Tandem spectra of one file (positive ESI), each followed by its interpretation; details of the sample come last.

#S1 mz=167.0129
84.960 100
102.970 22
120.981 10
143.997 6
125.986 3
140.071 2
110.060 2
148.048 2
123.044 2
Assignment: Probably not a sample metabolite as such: calcium adduct ion, CaC5H7N2O2+. Eluted at 1.8 min.

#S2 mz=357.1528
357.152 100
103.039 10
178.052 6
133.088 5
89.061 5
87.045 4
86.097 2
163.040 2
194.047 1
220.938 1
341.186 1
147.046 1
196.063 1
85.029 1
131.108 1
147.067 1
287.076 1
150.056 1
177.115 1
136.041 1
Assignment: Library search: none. Formula: undetermined. Small ions: 103.039 C4H7O3+, 89.061 C4H9O2+, 87.045 C4H7O2+, 86.097 C5H12N+, 85.029 C4H5O2+. Often a marker: 89.061 (polyethylene glycol unit), 86.097 (leucine or isoleucine immonium); isomers are possible. Eluted at 1.8 min.

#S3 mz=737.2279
575.174 100 C26H32NaO13+ loss of C6H10O5
576.177 34
737.229 29 C32H42NaO18+ (precursor)
413.127 14
577.185 5
147.046 4
396.097 4
414.129 3
626.953 3
351.112 2
94.985 2
186.114 2
173.147 2
325.367 2
235.991 2
Assignment: Likely formula C32H42O18 ([M+Na]+, ion C32H42NaO18+). Eluted at 1.8 min.

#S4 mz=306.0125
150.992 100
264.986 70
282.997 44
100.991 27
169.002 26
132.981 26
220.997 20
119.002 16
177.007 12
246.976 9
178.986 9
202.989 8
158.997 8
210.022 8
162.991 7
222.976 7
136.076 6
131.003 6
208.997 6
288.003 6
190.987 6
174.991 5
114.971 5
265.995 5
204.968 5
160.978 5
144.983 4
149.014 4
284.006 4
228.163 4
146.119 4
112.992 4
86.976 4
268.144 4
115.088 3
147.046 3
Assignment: Probably not a sample metabolite as such: iron adduct ion, FeC6H15N2O7Na+. Eluted at 1.9 min.

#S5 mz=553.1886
194.045 100 C9H8NO4+
166.050 79 C8H8NO3+
212.055 49 C9H10NO5+
195.049 11
85.029 9 C4H5O2+
167.054 8
213.062 5
145.051 5
127.041 4
138.057 4
91.040 4
447.355 3
110.061 3
Assignment: Tentatively DIBOA dihexose, COc1ccc2c(c1)OC(OC1OC(CO)C(O)C(OC3OC(CO)C(O)C(O)C3O)C1O)C(=O)N2O or a related isomer (C21H29NO15, [M+NH4]+). Eluted at 1.8 min.
Chance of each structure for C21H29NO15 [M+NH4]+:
  DIBOA dihexose, COc1ccc2c(c1)OC(OC1OC(CO)C(O)C(OC3OC(CO)C(O)C(O)C3O)C1O)C(=O)N2O (0.26)
  COc1ccc2c(c1)OC(OC1OC(CO)C(O)C(O)C1O)C(=O)N2OC1OC(CO)C(O)C(O)C1O (0.13)
  COc1ccc2c(c1)OC(OC1OC(COC3OC(CO)C(O)C(O)C3O)C(O)C(O)C1O)C(=O)N2O (in silico) (0.05)
  COc1ccc2c(c1)OC(OC1OC(CO)C(OC3OC(CO)C(O)C(O)C3O)C(O)C1O)C(=O)N2O (in silico) (0.03)
  DIMBOA + O-Hex-Hex, COc1ccc2c(c1)OC(OC1OC(CO)C(O)C(O)C1OC1OC(CO)C(O)C(O)C1O)C(=O)N2O (in silico) (0.03)
  other (0.50)

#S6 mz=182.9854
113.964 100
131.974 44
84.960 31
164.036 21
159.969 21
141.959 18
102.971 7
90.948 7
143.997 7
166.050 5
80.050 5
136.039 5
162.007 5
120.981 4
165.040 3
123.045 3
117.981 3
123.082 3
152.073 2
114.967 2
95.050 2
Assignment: Likely inorganic or metal-containing ion. Eluted at 1.9 min.

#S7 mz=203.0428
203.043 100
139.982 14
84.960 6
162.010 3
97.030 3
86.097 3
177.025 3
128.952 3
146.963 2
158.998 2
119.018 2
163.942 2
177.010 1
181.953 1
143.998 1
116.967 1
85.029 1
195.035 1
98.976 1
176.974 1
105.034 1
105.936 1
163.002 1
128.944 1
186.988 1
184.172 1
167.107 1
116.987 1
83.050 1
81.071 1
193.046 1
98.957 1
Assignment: Likely inorganic or metal-containing ion. This scan alone may not settle the call. Eluted at 1.8 min.

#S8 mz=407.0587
199.037 100 C10H8NaO3+
177.055 52 C10H9O3+
231.011 49 C6H8NaO8+ loss of C10H8O3
227.128 49
209.117 38
191.107 30 C12H15O2+
85.065 30 C5H9O+
209.064 25
145.028 23 C9H5O2+
208.061 21
131.086 14 C10H11+
200.040 13
167.107 12
228.131 12
149.096 11 C10H13O+
210.122 9
192.110 7
178.060 6
163.112 6
145.101 6 C11H13+
210.066 6
259.111 6
323.196 6
85.029 6 C4H5O2+
407.060 5 C16H16NaO11+ (precursor)
227.077 4
86.097 4
232.014 3
121.101 3
121.065 3
111.044 3
150.100 3
230.990 3
162.022 3
119.086 3
117.034 3
Assignment: Tentatively 2-Feruloylhydroxycitric acid, COc1cc(C=CC(=O)OC(C(=O)O)C(O)(CC(=O)O)C(=O)O)ccc1O or a related isomer (C16H16O11, [M+Na]+). Eluted at 1.9 min.
Chance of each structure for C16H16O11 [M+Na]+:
  2-Feruloylhydroxycitric acid, COc1cc(C=CC(=O)OC(C(=O)O)C(O)(CC(=O)O)C(=O)O)ccc1O (0.38)
  other (0.62)

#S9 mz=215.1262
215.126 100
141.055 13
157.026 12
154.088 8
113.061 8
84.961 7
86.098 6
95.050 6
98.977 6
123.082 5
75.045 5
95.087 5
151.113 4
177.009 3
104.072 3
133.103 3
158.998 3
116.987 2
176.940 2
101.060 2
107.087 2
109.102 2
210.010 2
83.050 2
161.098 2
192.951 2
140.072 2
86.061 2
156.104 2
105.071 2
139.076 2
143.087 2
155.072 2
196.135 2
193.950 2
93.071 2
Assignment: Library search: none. Formula: undetermined. Small ions: 75.045 C3H7O2+. Eluted at 1.8 min.

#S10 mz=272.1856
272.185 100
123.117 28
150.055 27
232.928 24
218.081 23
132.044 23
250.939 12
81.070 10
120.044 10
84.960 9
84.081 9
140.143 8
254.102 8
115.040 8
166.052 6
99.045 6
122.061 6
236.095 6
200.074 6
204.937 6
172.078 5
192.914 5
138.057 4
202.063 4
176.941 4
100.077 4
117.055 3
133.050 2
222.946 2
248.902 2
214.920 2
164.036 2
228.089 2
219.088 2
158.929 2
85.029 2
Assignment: Best ion formula, uncertain: C14H26NO4+. This scan alone may not settle the call. Eluted at 1.8 min.

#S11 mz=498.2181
171.065 100 C8H11O4+
140.068 94
157.050 25 C7H9O4+
141.073 15
111.045 14
153.057 12 C11H7N+•
172.071 10
283.157 4
178.051 4 C9H8NO3+
147.045 4
166.052 4
97.029 4
83.050 3
169.122 3
184.075 3
193.177 3
85.029 3
452.408 3
125.061 3
383.781 3
111.038 3
Assignment: Best ion formula, uncertain: C20H36NO13+. This scan alone may not settle the call. Eluted at 1.9 min.
Chance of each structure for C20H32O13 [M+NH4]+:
  COC1C(O)OC(CO)C(OC2OC(C)C(OC(C)=O)C(OC(C)=O)C2OC(C)=O)C1OC (0.14)
  COC1OC(CO)C(OC2OC(COC(C)=O)C(OC(C)=O)C2OC(C)=O)C(OC)C1OC (0.07)
  COC1OC(CO)C(OC2OC(COC(C)=O)C(C)C(O)C2OC(C)=O)C(O)C1OC(C)=O (0.06)
  COC1C(O)OC(COC2OC(C)C(OC(C)=O)C(OC(C)=O)C2OC(C)=O)C(O)C1OC (0.05)
  CC(=O)OCC1OC(OCCOCCOCCO)C(OC(C)=O)C(OC(C)=O)C1OC(C)=O (0.05)
  other (0.63)

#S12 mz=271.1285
166.050 100 C8H8NO3+ loss of C4H11NO2
138.055 35 C7H8NO2+ loss of C5H11NO3
171.125 16
194.048 13
226.071 13 C10H12NO5+ loss of C2H7N
150.055 12 C8H8NO2+ loss of C4H11NO3
218.081 10 C12H12NO3+ loss of 2 H2O + NH3
103.025 10
167.053 9
132.044 9 C8H6NO+ loss of C4H13NO4
123.117 8 C9H15+ loss of C3H4N2O5
202.110 7
110.061 7
122.060 5 C7H8NO+ loss of C5H11NO4
161.032 4
81.071 4 C6H9+ loss of C6H10N2O5
121.036 4
139.060 3
182.033 3
99.045 3
226.023 3
145.052 3
205.021 3
123.045 3
254.105 3
195.051 3
140.144 2
Assignment: Best ion formula, uncertain: C12H19N2O5+. Eluted at 1.9 min.
Chance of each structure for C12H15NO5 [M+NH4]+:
  CCOC1Oc2cc(OC)ccc2N(OC)C1=O (in silico) (0.11)
  other (0.89)

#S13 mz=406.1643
259.111 100 C11H19N2O3S+ loss of C5H9NO4
209.117 64 C12H17O3+ loss of C4H11N3O4S
162.022 53 C5H8NO3S+
131.086 30 C10H11+
156.086 22
260.115 18
191.107 17 C12H15O2+
116.017 16 C4H6NOS+
156.104 15
144.011 14 C5H6NO2S+
84.045 11 C4H6NO+
262.110 10 C11H20NO4S+ loss of C5H8N2O3
98.096 10 C6H12N+
174.095 10 C8H16NOS+
130.050 10 C5H8NO3+
149.096 10 C10H13O+
157.068 10 C8H13OS+
210.121 9
216.070 9 C9H14NO3S+ loss of C7H14N2O4
244.062 8
145.101 8 C11H13+
76.022 8 C2H6NS+
179.049 7
159.084 7 C8H15OS+
81.070 7 C6H9+
102.056 6
331.133 6 C14H23N2O5S+ loss of C2H5NO2
121.066 5
259.086 5
163.114 5
99.082 5
83.086 5 C6H11+
113.043 4
129.067 4
279.141 4
132.091 4
Assignment: Likely formula C16H27N3O7S ([M+H]+, ion C16H28N3O7S+). This scan alone may not settle the call. Eluted at 1.8 min.
Chance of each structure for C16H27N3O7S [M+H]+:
  CCCC(CC=O)SCC(NC(=O)CCC(N)C(=O)O)C(=O)NCC(=O)O (0.30)
  other (0.70)

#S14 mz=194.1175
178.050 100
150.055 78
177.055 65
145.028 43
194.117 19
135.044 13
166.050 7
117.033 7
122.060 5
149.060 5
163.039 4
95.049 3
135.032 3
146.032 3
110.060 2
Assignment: Best ion formula, uncertain: C11H16NO2+. Much of the strong signal is not assigned to this ion. Eluted at 1.9 min.

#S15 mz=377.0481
231.011 100 C6H8NaO8+ loss of C9H6O2
147.044 93 C9H7O2+
169.026 53 C9H6NaO2+
148.047 11
178.050 10
179.053 9
119.049 9 C8H7O+
232.015 8
377.048 6 C15H14NaO10+ (precursor)
170.029 5
213.001 3
197.128 3
91.054 3
85.029 3
Assignment: [M+Na]+ of C15H14O10; best candidate, uncertain: O=C(O)CC(O)(C(=O)O)C(OC(=O)C=Cc1ccc(O)cc1)C(=O)O. Eluted at 1.9 min.
Chance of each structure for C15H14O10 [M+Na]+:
  O=C(O)CC(O)(C(=O)O)C(OC(=O)C=Cc1ccc(O)cc1)C(=O)O (0.61)
  other (0.39)

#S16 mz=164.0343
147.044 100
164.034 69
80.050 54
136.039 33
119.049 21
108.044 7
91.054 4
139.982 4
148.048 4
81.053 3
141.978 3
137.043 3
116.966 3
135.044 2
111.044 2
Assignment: Best ion formula, uncertain: C8H6NO3+. Eluted at 1.8 min.

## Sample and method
Organism or sample type: Zea mays with Bacillus subtilis
Mass spectrometer: Q-Exactive
Preparation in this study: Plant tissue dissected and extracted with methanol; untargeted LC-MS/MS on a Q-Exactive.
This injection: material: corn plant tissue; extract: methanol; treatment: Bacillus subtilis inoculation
Data set: Corn-Bacillus Interaction V
Tags: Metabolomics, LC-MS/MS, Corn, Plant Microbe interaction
